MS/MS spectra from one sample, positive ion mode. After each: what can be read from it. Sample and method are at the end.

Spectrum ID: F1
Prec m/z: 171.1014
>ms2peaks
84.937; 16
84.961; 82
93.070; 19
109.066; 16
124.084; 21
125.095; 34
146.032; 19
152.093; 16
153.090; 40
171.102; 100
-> Tentative composition C9H15O3+. Much of the strong signal is not assigned to this ion. tR 1.3 min.

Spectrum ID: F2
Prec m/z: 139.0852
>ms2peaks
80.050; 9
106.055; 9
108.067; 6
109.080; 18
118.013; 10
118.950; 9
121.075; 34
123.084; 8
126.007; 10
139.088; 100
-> Mass differences fit H2O to 121.075. tR 1.4 min.

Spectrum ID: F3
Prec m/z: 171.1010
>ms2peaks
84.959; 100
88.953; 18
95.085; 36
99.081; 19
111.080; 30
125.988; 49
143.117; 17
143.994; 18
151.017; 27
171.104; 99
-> Mass differences fit C2H4O2 to 111.080. Fragments with one fitting formula: 99.081 C6H11O+, 95.085 C7H11+. tR 1.4 min.

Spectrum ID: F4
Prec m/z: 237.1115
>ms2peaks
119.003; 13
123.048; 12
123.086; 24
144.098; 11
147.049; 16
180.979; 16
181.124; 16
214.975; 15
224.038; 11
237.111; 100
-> Unassigned. tR 1.4 min.

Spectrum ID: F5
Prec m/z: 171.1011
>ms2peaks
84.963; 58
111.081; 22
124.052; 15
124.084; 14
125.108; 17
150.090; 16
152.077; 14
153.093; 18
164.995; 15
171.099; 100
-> Mass differences fit C2H4O2 to 111.081. Fragments with one fitting formula: 125.108 C7H13N2+. tR 1.4 min.

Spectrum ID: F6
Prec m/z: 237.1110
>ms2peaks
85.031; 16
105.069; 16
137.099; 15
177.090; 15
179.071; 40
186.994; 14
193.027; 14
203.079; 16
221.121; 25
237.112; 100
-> Tentative composition C13H17O4+. This scan alone may not settle the call. tR 1.5 min.

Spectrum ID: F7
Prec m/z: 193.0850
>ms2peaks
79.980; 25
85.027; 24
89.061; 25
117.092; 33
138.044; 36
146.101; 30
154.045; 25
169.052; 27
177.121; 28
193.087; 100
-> Fragments with one fitting formula: 117.092 C6H13O2+, 89.061 C4H9O2+. Possible markers: 89.061 (polyethylene glycol unit). tR 1.6 min.

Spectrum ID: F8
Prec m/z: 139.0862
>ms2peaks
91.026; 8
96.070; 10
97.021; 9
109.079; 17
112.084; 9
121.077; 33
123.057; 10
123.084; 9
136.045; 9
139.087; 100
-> Ion formula C7H11N2O+; adduct and structure open. This scan alone may not settle the call. tR 1.6 min.

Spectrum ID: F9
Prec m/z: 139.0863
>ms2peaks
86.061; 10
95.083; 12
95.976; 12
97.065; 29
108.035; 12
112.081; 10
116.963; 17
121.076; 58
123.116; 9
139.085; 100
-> Mass differences fit H2O to 121.076. Ranked ion formulas (unconfirmed): C7H11N2O+, score 0.70. The first would be C7H10N2O as [M+H]+. Under C7H11N2O+: peaks explained: 121.076 C7H9N2+, 97.065 C6H9O+, 86.061 C4H8NO+. tR 1.6 min.

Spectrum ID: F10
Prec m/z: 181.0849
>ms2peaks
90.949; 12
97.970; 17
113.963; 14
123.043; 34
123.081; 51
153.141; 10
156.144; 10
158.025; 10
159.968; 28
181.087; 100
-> Reads as inorganic or metal-containing ion. This scan alone may not settle the call. Confidence 0.78. tR 1.6 min.

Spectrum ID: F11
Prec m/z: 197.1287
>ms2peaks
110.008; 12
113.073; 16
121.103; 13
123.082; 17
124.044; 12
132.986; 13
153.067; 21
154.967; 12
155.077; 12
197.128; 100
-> Tentative composition C10H17N2O2+. tR 1.7 min.

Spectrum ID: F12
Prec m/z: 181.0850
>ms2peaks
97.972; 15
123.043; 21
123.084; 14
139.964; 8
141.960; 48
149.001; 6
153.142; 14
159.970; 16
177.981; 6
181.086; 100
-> Ion formula C10H13O3+; adduct and structure open. This scan alone may not settle the call. tR 1.7 min.

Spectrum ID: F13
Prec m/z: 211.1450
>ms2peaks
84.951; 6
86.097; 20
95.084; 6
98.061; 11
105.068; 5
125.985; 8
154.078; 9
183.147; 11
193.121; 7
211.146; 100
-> Fragments with one fitting formula: 98.061 C5H8NO+, 86.097 C5H12N+. Possible markers: 86.097 (leucine or isoleucine immonium). tR 1.7 min.

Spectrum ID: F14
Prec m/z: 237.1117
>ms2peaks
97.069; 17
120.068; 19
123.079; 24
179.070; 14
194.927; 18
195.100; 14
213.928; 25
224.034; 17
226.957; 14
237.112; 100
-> Tentative composition C13H17O4+. This scan alone may not settle the call. Much of the strong signal is not assigned to this ion. tR 1.7 min.

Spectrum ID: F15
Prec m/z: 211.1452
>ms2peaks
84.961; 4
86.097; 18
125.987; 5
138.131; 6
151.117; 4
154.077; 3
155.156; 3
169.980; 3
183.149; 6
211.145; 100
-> Tentative composition C11H19N2O2+. tR 1.7 min.

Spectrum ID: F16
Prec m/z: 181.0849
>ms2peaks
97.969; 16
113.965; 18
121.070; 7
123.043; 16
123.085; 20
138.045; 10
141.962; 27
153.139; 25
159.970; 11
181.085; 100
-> No annotation. tR 1.7 min.

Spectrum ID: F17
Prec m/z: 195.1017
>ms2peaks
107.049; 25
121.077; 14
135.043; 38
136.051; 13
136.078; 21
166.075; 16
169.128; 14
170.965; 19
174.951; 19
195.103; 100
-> Tentative composition C11H15O3+. This spectrum alone may not be enough to confirm it. tR 1.7 min.

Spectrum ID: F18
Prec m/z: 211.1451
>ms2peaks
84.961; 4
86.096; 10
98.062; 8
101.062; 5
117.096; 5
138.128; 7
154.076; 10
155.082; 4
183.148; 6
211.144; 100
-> [M+H]+ of C11H18N2O2; a weak lead is Cyclo(proline-leucine), CC(C)CC1NC(=O)C2CCCN2C1=O or something close to it. tR 1.7 min.

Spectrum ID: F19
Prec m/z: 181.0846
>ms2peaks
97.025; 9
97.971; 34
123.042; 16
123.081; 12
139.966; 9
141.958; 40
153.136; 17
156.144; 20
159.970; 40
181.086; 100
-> Fragments with one fitting formula: 123.081 C8H11O+. tR 1.7 min.

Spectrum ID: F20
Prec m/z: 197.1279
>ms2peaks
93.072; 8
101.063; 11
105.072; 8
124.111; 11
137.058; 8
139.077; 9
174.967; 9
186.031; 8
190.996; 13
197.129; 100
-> Tentative composition C10H17N2O2+. This scan alone may not settle the call. tR 1.7 min.

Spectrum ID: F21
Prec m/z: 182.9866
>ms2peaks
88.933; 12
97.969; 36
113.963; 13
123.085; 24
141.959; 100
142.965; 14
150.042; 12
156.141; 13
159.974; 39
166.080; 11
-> Reads as inorganic or metal-containing ion. This scan alone may not settle the call. Confidence 0.77. tR 1.7 min.

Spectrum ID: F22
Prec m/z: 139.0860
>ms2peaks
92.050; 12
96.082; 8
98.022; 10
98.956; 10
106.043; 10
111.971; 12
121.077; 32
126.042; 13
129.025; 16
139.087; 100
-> Ion formula C7H11N2O+; adduct and structure open. This scan alone may not settle the call. tR 1.7 min.

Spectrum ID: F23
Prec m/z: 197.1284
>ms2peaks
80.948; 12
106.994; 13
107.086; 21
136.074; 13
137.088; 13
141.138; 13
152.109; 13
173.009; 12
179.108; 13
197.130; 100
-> Tentative composition C10H17N2O2+. tR 1.8 min.

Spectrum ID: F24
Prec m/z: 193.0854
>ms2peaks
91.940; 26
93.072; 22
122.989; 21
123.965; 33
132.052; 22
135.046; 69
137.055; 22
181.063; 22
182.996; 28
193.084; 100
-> Unassigned. tR 1.8 min.

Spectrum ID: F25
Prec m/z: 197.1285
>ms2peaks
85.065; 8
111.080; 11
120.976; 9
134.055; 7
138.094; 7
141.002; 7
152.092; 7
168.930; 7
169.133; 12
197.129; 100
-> Tentative composition C10H17N2O2+. tR 1.8 min.

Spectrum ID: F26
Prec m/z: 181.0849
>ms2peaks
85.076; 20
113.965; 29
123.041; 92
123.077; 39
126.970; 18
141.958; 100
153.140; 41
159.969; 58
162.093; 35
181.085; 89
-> Reads as inorganic or metal-containing ion. This scan alone may not settle the call. Confidence 0.78. tR 1.8 min.

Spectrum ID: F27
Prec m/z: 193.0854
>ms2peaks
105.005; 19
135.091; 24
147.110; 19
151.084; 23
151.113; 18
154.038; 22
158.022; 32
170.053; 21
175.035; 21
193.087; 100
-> Fragments with one fitting formula: 135.091 C8H11N2+. tR 1.8 min.

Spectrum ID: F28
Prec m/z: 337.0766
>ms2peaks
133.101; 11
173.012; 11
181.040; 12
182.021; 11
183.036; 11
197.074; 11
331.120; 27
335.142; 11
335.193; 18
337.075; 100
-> Fragments with one fitting formula: 133.101 C10H13+. tR 1.8 min.

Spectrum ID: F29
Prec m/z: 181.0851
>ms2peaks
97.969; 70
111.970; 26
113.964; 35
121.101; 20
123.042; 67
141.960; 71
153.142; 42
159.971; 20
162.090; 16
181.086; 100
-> Tentative composition C10H13O3+. This scan alone may not settle the call. Much of the strong signal is not assigned to this ion. tR 1.8 min.

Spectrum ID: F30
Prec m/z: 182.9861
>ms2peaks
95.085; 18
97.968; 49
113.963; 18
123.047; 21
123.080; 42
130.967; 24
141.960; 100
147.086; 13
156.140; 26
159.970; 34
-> Reads as inorganic or metal-containing ion. This scan alone may not settle the call. Confidence 0.78. tR 1.8 min.

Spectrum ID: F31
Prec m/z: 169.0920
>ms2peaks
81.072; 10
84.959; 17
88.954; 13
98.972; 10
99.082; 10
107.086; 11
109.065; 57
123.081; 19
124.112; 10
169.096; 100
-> Fragments with one fitting formula: 124.112 C8H14N+, 107.086 C8H11+. tR 1.8 min.

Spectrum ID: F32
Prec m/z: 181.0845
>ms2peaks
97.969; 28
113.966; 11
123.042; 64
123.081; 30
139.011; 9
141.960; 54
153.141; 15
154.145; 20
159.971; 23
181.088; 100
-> Reads as inorganic or metal-containing ion. This scan alone may not settle the call. Confidence 0.78. tR 1.9 min.

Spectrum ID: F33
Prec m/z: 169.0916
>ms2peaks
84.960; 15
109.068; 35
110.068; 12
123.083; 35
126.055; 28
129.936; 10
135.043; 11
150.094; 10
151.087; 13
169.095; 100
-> No annotation. tR 1.9 min.

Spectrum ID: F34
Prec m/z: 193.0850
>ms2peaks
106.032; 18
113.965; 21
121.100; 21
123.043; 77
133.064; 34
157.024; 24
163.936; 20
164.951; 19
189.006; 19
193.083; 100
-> Tentative composition C9H14NaO3+. This scan alone may not settle the call. tR 1.9 min.

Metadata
Sample origin: Eggerthella lenta
MS platform: maXis
Study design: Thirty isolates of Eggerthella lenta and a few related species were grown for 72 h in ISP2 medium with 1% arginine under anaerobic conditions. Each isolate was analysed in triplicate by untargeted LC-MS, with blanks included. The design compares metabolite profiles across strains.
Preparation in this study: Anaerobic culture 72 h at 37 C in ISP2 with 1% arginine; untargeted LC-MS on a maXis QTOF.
Strain: W1BHI6
Time: 72 h
Setting: anaerobic, 37 C
Medium: ISP2 with 1% arginine
Method: maXis
Data set: UCSF E lenta cultures of 30 isolates
Keywords: culture
